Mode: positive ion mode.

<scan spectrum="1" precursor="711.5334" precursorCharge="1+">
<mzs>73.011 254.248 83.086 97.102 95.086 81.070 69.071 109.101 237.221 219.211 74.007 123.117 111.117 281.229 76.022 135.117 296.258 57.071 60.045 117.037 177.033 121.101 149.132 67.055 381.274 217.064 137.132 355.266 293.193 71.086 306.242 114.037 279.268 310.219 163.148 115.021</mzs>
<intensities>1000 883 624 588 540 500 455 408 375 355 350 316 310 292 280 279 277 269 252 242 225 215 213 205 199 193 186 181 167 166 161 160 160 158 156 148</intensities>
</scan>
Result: Fragments with one fitting formula: 163.148 C12H19+, 149.132 C11H17+, 137.132 C10H17+, 135.117 C10H15+, 123.117 C9H15+, 121.101 C9H13+, 111.117 C8H15+, 109.101 C8H13+, 97.102 C7H13+, 95.086 C7H11+, 83.086 C6H11+, 81.070 C6H9+, 71.086 C5H11+, 69.071 C5H9+, 67.055 C5H7+, 60.045 C2H6NO+. tR 21.8 min.

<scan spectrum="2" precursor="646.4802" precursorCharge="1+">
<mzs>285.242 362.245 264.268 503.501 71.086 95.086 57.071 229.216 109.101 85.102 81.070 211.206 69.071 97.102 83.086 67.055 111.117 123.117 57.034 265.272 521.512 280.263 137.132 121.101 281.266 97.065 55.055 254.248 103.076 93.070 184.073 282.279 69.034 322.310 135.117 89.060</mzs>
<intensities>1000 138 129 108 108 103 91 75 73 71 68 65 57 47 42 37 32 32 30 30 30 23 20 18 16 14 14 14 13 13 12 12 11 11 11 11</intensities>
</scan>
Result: Tentatively the lipid PE O-30:2 (C35H68NO7P, [M+H]+). Confidence 0.73. tR 21.8 min.
Peak assignments: m/z 57.071 C4H9+; m/z 69.071 C5H9+; m/z 71.086 C5H11+; m/z 81.070 C6H9+; m/z 83.086 C6H11+; m/z 85.102 C6H13+; m/z 95.086 C7H11+; m/z 97.102 C7H13+; m/z 109.101 C8H13+; m/z 211.206 C14H27O+; m/z 229.216 C14H29O2+; m/z 264.268 C18H34N+; m/z 285.242 C17H33O3+

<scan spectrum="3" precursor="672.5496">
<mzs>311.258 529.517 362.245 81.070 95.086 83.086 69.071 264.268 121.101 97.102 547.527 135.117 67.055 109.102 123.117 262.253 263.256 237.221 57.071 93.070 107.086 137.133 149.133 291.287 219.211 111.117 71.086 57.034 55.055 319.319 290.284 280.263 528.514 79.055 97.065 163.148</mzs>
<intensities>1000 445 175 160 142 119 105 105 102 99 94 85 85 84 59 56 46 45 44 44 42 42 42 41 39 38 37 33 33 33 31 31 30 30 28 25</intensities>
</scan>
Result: Fragments with one fitting formula: 135.117 C10H15+, 123.117 C9H15+, 121.101 C9H13+, 109.102 C8H13+, 97.102 C7H13+, 95.086 C7H11+, 83.086 C6H11+, 81.070 C6H9+, 69.071 C5H9+, 67.055 C5H7+. tR 21.8 min.

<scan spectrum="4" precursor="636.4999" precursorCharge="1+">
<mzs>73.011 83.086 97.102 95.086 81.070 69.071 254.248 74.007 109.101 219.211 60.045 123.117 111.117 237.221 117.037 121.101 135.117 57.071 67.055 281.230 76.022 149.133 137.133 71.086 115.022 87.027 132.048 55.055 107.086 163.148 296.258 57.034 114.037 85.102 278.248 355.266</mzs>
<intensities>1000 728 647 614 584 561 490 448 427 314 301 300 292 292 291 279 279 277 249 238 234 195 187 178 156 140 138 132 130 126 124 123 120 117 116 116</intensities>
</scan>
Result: Fragments with one fitting formula: 163.148 C12H19+, 149.133 C11H17+, 137.133 C10H17+, 135.117 C10H15+, 123.117 C9H15+, 121.101 C9H13+, 111.117 C8H15+, 109.101 C8H13+, 107.086 C8H11+, 97.102 C7H13+, 95.086 C7H11+, 85.102 C6H13+, 83.086 C6H11+, 81.070 C6H9+, 71.086 C5H11+, 69.071 C5H9+, 67.055 C5H7+. tR 21.8 min.

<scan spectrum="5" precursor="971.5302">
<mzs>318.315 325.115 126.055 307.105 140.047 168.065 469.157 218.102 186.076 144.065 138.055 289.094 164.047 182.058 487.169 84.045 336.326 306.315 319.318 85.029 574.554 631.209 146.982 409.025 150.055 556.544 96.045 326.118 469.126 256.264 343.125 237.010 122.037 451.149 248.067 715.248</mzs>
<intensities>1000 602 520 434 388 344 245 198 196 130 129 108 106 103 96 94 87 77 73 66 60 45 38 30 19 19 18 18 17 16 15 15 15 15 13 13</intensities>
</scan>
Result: Fragments with one fitting formula: 144.065 C6H10NO3+, 126.055 C6H8NO2+, 85.029 C4H5O2+, 84.045 C4H6NO+. tR 21.9 min.

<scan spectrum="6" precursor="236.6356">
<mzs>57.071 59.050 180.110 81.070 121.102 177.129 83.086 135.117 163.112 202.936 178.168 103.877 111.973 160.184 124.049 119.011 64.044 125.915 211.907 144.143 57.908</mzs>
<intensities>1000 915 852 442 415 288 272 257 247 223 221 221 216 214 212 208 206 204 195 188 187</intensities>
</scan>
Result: Unknown. tR 21.9 min.

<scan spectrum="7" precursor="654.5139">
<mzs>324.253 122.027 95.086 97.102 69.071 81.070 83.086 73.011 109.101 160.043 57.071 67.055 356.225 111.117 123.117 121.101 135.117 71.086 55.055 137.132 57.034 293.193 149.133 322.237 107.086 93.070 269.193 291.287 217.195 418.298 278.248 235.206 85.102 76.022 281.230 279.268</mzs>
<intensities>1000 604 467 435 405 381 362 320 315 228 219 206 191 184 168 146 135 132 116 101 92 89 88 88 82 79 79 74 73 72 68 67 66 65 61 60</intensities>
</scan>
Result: Tentative composition C38H72NO5S+. Confidence 0.69. tR 21.9 min.
Peak assignments: m/z 55.055 C4H7+; m/z 57.034 C3H5O+; m/z 57.071 C4H9+; m/z 67.055 C5H7+; m/z 69.071 C5H9+; m/z 71.086 C5H11+; m/z 73.011 C3H5S+; m/z 76.022 C2H6NS+; m/z 81.070 C6H9+; m/z 83.086 C6H11+; m/z 85.102 C6H13+; m/z 93.070 C7H9+; m/z 95.086 C7H11+; m/z 97.102 C7H13+; m/z 107.086 C8H11+; m/z 109.101 C8H13+; m/z 111.117 C8H15+; m/z 121.101 C9H13+; m/z 122.027 C3H8NO2S+; m/z 123.117 C9H15+; m/z 135.117 C10H15+; m/z 137.132 C10H17+; m/z 149.133 C11H17+; m/z 160.043 C6H10NO2S+; m/z 217.195 C16H25+; m/z 235.206 C16H27O+; m/z 278.248 C18H32NO+; m/z 281.230 C18H33S+

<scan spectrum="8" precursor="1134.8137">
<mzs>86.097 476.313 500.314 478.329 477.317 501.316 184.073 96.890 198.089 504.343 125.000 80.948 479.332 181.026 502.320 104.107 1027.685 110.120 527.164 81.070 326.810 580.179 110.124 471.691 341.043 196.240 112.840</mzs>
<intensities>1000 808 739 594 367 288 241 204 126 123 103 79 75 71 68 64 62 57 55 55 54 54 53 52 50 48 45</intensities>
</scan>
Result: Fragments with one fitting formula: 104.107 C5H14NO+, 86.097 C5H12N+, 81.070 C6H9+. tR 22.0 min.

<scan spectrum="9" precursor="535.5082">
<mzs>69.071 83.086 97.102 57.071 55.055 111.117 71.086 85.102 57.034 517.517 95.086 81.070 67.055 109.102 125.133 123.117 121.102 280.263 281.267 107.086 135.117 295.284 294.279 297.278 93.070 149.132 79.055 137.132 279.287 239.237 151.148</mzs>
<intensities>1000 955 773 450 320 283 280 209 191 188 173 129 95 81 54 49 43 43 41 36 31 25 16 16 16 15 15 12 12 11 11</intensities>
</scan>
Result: Candidate ion formulas, none certain: C35H67O3+, score 0.67. Under C35H67O3+: fragments: 125.133 C9H17+, 123.117 C9H15+, 121.102 C9H13+, 111.117 C8H15+, 109.102 C8H13+, 97.102 C7H13+, 95.086 C7H11+, 85.102 C6H13+, 83.086 C6H11+, 81.070 C6H9+, 71.086 C5H11+, 69.071 C5H9+, 67.055 C5H7+, 57.071 C4H9+, 57.034 C3H5O+, 55.055 C4H7+. tR 22.0 min.

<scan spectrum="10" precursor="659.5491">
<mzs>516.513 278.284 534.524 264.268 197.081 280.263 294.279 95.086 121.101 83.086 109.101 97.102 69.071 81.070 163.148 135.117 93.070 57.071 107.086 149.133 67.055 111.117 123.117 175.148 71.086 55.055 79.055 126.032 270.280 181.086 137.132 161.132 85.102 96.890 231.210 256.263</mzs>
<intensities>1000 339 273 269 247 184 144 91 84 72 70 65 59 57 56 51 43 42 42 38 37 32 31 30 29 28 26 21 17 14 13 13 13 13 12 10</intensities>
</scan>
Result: Likely formula C37H75N2O5P ([M+H]+, ion C37H76N2O5P+). Confidence 0.84. tR 22.1 min.
Peak assignments: m/z 57.071 C4H9+; m/z 69.071 C5H9+; m/z 81.070 C6H9+; m/z 83.086 C6H11+; m/z 93.070 C7H9+; m/z 95.086 C7H11+; m/z 97.102 C7H13+; m/z 107.086 C8H11+; m/z 109.101 C8H13+; m/z 121.101 C9H13+; m/z 135.117 C10H15+; m/z 163.148 C12H19+; m/z 294.279 C19H36NO+; m/z 516.513 C35H66NO+ (loss of C2H10NO4P); m/z 534.524 C35H68NO2+ (loss of C2H8NO3P)

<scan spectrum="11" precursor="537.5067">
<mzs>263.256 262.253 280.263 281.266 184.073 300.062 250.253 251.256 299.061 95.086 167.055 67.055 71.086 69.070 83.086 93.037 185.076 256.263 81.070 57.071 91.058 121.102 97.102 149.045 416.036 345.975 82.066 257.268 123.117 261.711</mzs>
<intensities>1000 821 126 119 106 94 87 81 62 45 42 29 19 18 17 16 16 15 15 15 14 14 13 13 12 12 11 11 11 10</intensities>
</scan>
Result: Tentative composition C34H66NO3+. The selected precursor is its M+1 isotope peak. tR 22.1 min.

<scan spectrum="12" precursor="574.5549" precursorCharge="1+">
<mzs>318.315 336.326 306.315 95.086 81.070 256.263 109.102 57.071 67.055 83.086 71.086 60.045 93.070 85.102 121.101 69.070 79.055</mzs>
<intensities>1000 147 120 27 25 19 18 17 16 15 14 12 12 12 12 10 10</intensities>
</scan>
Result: Ion formula C38H72NO2+; adduct and structure open. tR 22.1 min.

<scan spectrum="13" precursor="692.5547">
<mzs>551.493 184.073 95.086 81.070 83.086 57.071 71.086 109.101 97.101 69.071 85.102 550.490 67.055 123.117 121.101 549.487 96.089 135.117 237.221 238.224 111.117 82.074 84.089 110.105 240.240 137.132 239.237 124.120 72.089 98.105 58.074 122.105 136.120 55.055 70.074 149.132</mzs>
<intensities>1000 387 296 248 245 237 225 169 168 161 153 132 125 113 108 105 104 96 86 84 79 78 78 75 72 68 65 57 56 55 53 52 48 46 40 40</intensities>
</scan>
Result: Fragments with one fitting formula: 137.132 C10H17+, 135.117 C10H15+, 123.117 C9H15+, 121.101 C9H13+, 111.117 C8H15+, 109.101 C8H13+, 97.101 C7H13+, 95.086 C7H11+, 85.102 C6H13+, 83.086 C6H11+, 81.070 C6H9+, 71.086 C5H11+, 69.071 C5H9+, 67.055 C5H7+, 57.071 C4H9+. tR 22.2 min.

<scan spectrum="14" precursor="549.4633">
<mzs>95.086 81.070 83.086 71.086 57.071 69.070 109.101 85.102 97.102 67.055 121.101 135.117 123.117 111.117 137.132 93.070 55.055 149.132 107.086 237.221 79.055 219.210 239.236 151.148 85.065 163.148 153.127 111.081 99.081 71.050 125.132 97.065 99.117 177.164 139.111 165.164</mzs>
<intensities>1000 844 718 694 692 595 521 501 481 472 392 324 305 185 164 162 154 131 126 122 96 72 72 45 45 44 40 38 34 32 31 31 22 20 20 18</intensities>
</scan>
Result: Fragments with one fitting formula: 137.132 C10H17+, 135.117 C10H15+, 123.117 C9H15+, 121.101 C9H13+, 111.117 C8H15+, 109.101 C8H13+, 107.086 C8H11+, 97.102 C7H13+, 95.086 C7H11+, 93.070 C7H9+, 85.102 C6H13+, 83.086 C6H11+, 81.070 C6H9+, 79.055 C6H7+, 71.086 C5H11+, 69.070 C5H9+, 67.055 C5H7+, 57.071 C4H9+, 55.055 C4H7+. Candidate ion formulas, none certain: C31H66O5P+, score 0.09. tR 22.3 min.

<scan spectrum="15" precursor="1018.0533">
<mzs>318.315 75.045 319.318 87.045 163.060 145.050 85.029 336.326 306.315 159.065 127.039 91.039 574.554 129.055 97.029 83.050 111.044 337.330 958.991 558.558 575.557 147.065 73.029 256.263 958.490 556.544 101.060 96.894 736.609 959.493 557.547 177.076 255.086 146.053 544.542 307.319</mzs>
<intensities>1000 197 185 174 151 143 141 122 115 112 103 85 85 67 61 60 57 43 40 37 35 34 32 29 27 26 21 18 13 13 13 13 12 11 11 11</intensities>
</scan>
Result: Fragments with one fitting formula: 129.055 C6H9O3+, 127.039 C6H7O3+, 111.044 C6H7O2+, 97.029 C5H5O2+, 91.039 C3H7O3+, 87.045 C4H7O2+, 85.029 C4H5O2+, 83.050 C5H7O+, 75.045 C3H7O2+. tR 22.4 min.

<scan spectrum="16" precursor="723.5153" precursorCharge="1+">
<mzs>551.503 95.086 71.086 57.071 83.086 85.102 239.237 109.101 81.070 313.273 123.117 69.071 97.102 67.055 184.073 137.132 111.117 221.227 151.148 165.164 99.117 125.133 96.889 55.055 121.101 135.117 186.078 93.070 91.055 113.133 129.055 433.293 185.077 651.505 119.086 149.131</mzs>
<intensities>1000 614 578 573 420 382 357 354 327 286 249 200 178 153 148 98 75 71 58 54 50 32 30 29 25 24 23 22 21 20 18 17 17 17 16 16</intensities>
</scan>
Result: Fragments with one fitting formula: 165.164 C12H21+, 151.148 C11H19+, 123.117 C9H15+, 111.117 C8H15+, 109.101 C8H13+, 99.117 C7H15+, 97.102 C7H13+, 95.086 C7H11+, 85.102 C6H13+, 83.086 C6H11+, 81.070 C6H9+, 71.086 C5H11+, 69.071 C5H9+, 67.055 C5H7+. Candidate ion formulas, none certain: C43H72NaO7+, score 0.10. tR 22.4 min.

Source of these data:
Source given for the study: Bathymodiolus antarcticus|1684310
Mass spectrometer: Q Exactive
Study design: Spatial metabolomics of deep-sea mussel gill tissue hosting intracellular symbiotic bacteria. The UPLC-MS/MS assay profiles gill filament extracts from several Bathymodiolus and related mussel species, alongside blanks.
Preparation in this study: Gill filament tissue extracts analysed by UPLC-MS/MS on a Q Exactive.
Material: gill filament
Dataset: MetaboLights MTBLS746 - GNPS Spatial metabolomics of in situ, host-microbe interactions (UPLC-MS/MS assay)
